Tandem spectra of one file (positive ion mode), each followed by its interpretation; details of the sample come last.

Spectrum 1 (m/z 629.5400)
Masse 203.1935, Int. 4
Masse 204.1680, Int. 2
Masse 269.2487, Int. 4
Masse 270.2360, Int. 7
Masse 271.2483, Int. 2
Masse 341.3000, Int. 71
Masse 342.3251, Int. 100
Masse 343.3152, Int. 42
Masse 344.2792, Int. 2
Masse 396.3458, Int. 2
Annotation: Ion formula probably C41H71O4+. What was isolated is the M+2 isotope of that ion. RT = 1033 s

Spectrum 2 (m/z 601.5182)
Masse 93.0696, Int. 17 C7H9+
Masse 95.0853, Int. 43 C7H11+
Masse 97.1009, Int. 13 C7H13+
Masse 107.0854, Int. 13 C8H11+
Masse 109.1010, Int. 26 C8H13+
Masse 119.0855, Int. 6 C9H11+
Masse 121.1011, Int. 22 C9H13+
Masse 123.1167, Int. 17 C9H15+
Masse 133.1013, Int. 6 C10H13+
Masse 135.1168, Int. 17 C10H15+
Masse 137.1324, Int. 7 C10H17+
Masse 149.1326, Int. 10 C11H17+
Masse 161.1325, Int. 6 C12H17+
Masse 163.1482, Int. 12 C12H19+
Masse 239.2370, Int. 5 C16H31O+
Masse 263.2365, Int. 8 C18H31O+
Masse 265.2527, Int. 8 C18H33O+
Masse 601.5187, Int. 100 precursor
Annotation: C39H69O4+; most likely C39H70O5 as [M+H-H2O]+. No structure assigned. Confidence 0.83. RT = 954 s

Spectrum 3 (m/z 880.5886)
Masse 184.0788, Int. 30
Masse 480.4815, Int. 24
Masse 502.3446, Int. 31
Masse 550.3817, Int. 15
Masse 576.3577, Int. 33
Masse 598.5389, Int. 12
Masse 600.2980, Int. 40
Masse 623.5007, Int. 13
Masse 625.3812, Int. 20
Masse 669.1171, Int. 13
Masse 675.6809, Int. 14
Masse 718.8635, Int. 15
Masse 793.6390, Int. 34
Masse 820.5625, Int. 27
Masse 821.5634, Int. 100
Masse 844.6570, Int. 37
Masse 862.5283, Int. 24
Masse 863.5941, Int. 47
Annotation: Ion formula probably C45H87NO13P+. A better scan would help confirm this. Much of the strong signal is not assigned to this ion. RT = 1045 s

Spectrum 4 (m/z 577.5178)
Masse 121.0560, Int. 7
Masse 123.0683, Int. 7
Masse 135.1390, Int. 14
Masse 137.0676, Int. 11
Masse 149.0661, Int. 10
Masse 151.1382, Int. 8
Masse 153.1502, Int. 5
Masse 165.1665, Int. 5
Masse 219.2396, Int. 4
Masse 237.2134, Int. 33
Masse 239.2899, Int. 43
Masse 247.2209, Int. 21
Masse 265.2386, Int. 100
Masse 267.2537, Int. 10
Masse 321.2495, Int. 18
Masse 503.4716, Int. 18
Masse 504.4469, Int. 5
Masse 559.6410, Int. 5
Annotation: Composition C37H69O4+; not identified further. A better scan would help confirm this. Much of the strong signal is not assigned to this ion. RT = 1017 s

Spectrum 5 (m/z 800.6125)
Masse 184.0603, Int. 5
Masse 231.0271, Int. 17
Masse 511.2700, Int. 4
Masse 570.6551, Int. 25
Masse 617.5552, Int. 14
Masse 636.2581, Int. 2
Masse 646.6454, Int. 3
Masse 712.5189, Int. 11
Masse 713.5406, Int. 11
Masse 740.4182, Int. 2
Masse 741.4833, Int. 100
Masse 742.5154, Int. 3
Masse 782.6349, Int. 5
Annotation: Ion formula probably C45H87NO8P+. A better scan would help confirm this. Much of the strong signal is not assigned to this ion. RT = 968 s

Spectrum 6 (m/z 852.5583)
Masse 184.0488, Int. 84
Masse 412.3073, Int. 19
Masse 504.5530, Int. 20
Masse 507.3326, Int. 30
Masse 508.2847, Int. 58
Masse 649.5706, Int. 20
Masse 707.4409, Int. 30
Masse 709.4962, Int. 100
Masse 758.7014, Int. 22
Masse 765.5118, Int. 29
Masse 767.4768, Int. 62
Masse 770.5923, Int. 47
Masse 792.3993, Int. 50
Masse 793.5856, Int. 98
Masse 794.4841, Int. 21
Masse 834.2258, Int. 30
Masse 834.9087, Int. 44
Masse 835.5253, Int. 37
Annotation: Ion formula probably C48H79NNaO10+. Another ion of the same compound would help confirm this. RT = 918 s

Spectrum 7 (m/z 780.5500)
Masse 184.0523, Int. 100
Masse 596.5418, Int. 7 C40H70NO2+
Masse 597.5723, Int. 3
Masse 719.6841, Int. 5
Masse 720.5407, Int. 36
Masse 721.5300, Int. 15
Annotation: Probably PC 36:5, C44H78NO8P, as [M+H]+. A better scan would help confirm this. Confidence 0.73. RT = 1066 s

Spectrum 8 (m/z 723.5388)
Masse 146.9817, Int. 12 C2H5NaO4P+
Masse 500.4824, Int. 2
Masse 518.4927, Int. 3
Masse 540.4749, Int. 100
Masse 664.4677, Int. 38 C36H68NNaO6P+ (loss of C3H9N)
Masse 723.5414, Int. 4 precursor
Annotation: Tentatively the lipid SM 34:2;O2 (C39H77N2O6P, [M+Na]+). Confidence 0.55. RT = 990 s

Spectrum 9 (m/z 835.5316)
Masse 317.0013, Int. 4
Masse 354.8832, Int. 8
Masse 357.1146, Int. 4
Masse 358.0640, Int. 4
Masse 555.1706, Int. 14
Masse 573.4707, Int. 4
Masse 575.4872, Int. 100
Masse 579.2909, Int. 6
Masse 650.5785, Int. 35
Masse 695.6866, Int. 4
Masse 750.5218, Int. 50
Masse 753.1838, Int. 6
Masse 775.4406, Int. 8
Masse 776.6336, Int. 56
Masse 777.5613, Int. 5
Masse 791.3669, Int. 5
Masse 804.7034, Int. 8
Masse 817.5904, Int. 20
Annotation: Ion formula probably C48H76NaO10+. RT = 919 s

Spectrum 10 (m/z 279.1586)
Masse 149.0232, Int. 100 C8H5O3+
Masse 262.1787, Int. 3
Annotation: C16H23O4+; most likely C16H22O4 as [M+H]+. No structure assigned. Class: Benzene and substituted derivatives. Confidence 0.77. RT = 1052 s.
Structure candidates for C16H22O4 [M+H]+, most likely first: Dibutyl phthalate, CCCCOC(=O)c1ccccc1C(=O)OCCCC, p=0.27 | Diisobutyl phthalate, CC(C)COC(=O)c1ccccc1C(=O)OCC(C)C, p=0.07 | Octyl hydrogen phthalate, CCCCCCCCOC(=O)c1ccccc1C(=O)O, p=0.06 | something else, p=0.60

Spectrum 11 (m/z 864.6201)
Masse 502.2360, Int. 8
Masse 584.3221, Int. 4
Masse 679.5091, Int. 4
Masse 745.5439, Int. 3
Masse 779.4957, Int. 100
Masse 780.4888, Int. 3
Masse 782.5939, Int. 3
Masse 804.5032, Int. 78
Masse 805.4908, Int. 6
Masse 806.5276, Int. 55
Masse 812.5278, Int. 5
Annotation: Ion formula probably C46H90NO11S+. A better scan would help confirm this. Much of the strong signal is not assigned to this ion. RT = 1057 s

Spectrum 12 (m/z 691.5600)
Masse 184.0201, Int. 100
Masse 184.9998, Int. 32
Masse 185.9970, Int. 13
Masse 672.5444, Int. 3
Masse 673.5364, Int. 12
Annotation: Likely inorganic or metal-containing ion. A better scan would help confirm this. Confidence 0.60. RT = 1033 s

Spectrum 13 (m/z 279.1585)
Masse 149.0231, Int. 100 C8H5O3+
Masse 262.1786, Int. 3
Annotation: C16H23O4+; most likely C16H22O4 as [M+H]+. No structure assigned. Class: Benzene and substituted derivatives. Confidence 0.88. RT = 1005 s.
Structure candidates for C16H22O4 [M+H]+, most likely first: Diisobutyl phthalate, CC(C)COC(=O)c1ccccc1C(=O)OCC(C)C, p=0.29 | Dibutyl phthalate, CCCCOC(=O)c1ccccc1C(=O)OCCCC, p=0.08 | Octyl hydrogen phthalate, CCCCCCCCOC(=O)c1ccccc1C(=O)O, p=0.06 | something else, p=0.57

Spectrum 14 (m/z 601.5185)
Masse 93.0697, Int. 12 C7H9+
Masse 95.0854, Int. 48 C7H11+
Masse 97.1010, Int. 15 C7H13+
Masse 107.0855, Int. 13 C8H11+
Masse 109.1011, Int. 30 C8H13+
Masse 111.1169, Int. 8 C8H15+
Masse 121.1012, Int. 26 C9H13+
Masse 123.1169, Int. 20 C9H15+
Masse 133.1013, Int. 7 C10H13+
Masse 135.1170, Int. 24 C10H15+
Masse 137.1327, Int. 9 C10H17+
Masse 149.1326, Int. 13 C11H17+
Masse 161.1327, Int. 8 C12H17+
Masse 163.1483, Int. 9 C12H19+
Masse 247.2423, Int. 8 C18H31+
Masse 263.2370, Int. 15 C18H31O+
Masse 265.2530, Int. 20 C18H33O+
Masse 601.5193, Int. 100 precursor
Annotation: C39H69O4+; most likely C39H70O5 as [M+H-H2O]+. No structure assigned. Confidence 0.84. RT = 930 s

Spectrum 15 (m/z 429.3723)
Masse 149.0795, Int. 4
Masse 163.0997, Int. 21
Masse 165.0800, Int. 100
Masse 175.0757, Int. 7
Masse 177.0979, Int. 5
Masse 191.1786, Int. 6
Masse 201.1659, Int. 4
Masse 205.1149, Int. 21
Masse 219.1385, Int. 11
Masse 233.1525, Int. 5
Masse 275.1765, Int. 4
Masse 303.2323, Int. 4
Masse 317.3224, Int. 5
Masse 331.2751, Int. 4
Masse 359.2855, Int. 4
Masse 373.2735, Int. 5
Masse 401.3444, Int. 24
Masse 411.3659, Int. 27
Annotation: Composition C29H49O2+; not identified further. A better scan would help confirm this. Much of the strong signal is not assigned to this ion. RT = 957 s

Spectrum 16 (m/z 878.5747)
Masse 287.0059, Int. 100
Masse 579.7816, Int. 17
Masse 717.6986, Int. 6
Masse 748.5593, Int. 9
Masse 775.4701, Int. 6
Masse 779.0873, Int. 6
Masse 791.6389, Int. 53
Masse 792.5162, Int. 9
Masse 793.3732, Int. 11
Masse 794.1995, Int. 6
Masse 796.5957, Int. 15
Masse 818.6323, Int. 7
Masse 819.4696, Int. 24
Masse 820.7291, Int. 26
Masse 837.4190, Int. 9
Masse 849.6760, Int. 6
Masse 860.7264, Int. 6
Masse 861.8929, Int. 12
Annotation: Ion formula probably C45H85NO13P+. Another ion of the same compound would help confirm this. RT = 938 s

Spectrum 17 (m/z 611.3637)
Masse 443.1768, Int. 12 C28H28O3P+
Masse 499.2397, Int. 100 C32H36O3P+
Masse 555.3021, Int. 23 C36H44O3P+ (loss of C4H8)
Annotation: Ion formula probably C40H52O3P+. Class: Benzene and substituted derivatives. Confidence 0.66. RT = 995 s.
Structure candidates for C40H51O3P [M+H]+, most likely first: CC(C)(C)c1ccc(OP(Oc2ccc(-c3ccccc3)cc2)Oc2ccc(C(C)(C)C)cc2C(C)(C)C)c(C(C)(C)C)c1 (in silico), p=0.10 | something else, p=0.90

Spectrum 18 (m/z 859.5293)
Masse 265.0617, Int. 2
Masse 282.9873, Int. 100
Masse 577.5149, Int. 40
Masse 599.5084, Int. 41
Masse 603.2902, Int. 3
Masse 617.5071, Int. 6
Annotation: Ion formula probably C43H81NaO13P+. A better scan would help confirm this. RT = 1012 s

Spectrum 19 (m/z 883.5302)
Masse 264.9450, Int. 3
Masse 282.9608, Int. 96
Masse 601.4926, Int. 44 C35H70O5P+
Masse 623.4901, Int. 100 C37H67O7+
Masse 641.5566, Int. 10
Annotation: Probably PI 38:6, C47H79O13P, as [M+H]+. A better scan would help confirm this. Confidence 0.78. RT = 932 s

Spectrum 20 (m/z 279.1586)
Masse 149.0233, Int. 100 C8H5O3+
Masse 262.1785, Int. 3
Annotation: C16H23O4+; most likely C16H22O4 as [M+H]+. No structure assigned. Class: Benzene and substituted derivatives. Confidence 0.98. RT = 953 s.
Structure candidates for C16H22O4 [M+H]+, most likely first: Dibutyl phthalate, CCCCOC(=O)c1ccccc1C(=O)OCCCC, p=0.30 | Diisobutyl phthalate, CC(C)COC(=O)c1ccccc1C(=O)OCC(C)C, p=0.11 | MEHP, CCCCC(CC)COC(=O)c1ccccc1C(=O)O, p=0.07 | Octyl hydrogen phthalate, CCCCCCCCOC(=O)c1ccccc1C(=O)O, p=0.05 | something else, p=0.47

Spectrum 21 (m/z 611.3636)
Masse 443.1765, Int. 16 C28H28O3P+
Masse 499.2396, Int. 100 C32H36O3P+
Masse 555.3021, Int. 15 C36H44O3P+ (loss of C4H8)
Annotation: Ion formula probably C40H52O3P+. Class: Benzene and substituted derivatives. Confidence 0.66. RT = 960 s.
Structure candidates for C40H51O3P [M+H]+, most likely first: CC(C)(C)c1ccc(OP(Oc2ccc(-c3ccccc3)cc2)Oc2ccc(C(C)(C)C)cc2C(C)(C)C)c(C(C)(C)C)c1 (in silico), p=0.10 | something else, p=0.90

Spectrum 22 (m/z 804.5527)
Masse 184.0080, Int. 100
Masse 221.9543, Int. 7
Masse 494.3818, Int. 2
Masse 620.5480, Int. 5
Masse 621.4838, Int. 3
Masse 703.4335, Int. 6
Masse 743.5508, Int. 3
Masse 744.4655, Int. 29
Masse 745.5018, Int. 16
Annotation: Composition C46H79NO8P+; not identified further. A better scan would help confirm this. RT = 999 s

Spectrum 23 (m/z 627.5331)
Masse 91.0537, Int. 20 C7H7+
Masse 93.0694, Int. 13 C7H9+
Masse 95.0851, Int. 29 C7H11+
Masse 97.1008, Int. 9 C7H13+
Masse 105.0695, Int. 15 C8H9+
Masse 107.0851, Int. 8 C8H11+
Masse 109.1008, Int. 18 C8H13+
Masse 117.0696, Int. 7 C9H9+
Masse 119.0852, Int. 23 C9H11+
Masse 121.1009, Int. 10 C9H13+
Masse 123.1164, Int. 11 C9H15+
Masse 131.0851, Int. 9 C10H11+
Masse 133.1010, Int. 17 C10H13+
Masse 147.1167, Int. 7 C11H15+
Masse 203.1788, Int. 19 C15H23+
Masse 341.3044, Int. 100 C21H41O3+
Masse 395.3157, Int. 10 C24H43O4+
Masse 627.5339, Int. 35 precursor
Annotation: Ion formula probably C41H71O4+. RT = 1037 s

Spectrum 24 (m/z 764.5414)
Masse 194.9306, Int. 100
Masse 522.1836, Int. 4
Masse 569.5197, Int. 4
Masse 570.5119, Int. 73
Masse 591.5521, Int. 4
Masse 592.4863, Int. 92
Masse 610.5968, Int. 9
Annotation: Ion formula probably C40H79NO10P+. A better scan would help confirm this. RT = 969 s

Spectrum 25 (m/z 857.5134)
Masse 264.9897, Int. 3
Masse 283.0347, Int. 100 C10H13NaO6P+
Masse 575.5406, Int. 36 C38H71O3+
Masse 597.5278, Int. 84
Masse 601.3191, Int. 3
Masse 615.5717, Int. 8 C41H75O3+
Annotation: C43H79NaO13P+; most likely C43H79O13P as [M+Na]+. No structure assigned. Class: Glycerophospholipids. A better scan would help confirm this. Confidence 0.79. RT = 918 s

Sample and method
Organism: Homo sapiens
MS platform: LTQ Velos ETD
Sample: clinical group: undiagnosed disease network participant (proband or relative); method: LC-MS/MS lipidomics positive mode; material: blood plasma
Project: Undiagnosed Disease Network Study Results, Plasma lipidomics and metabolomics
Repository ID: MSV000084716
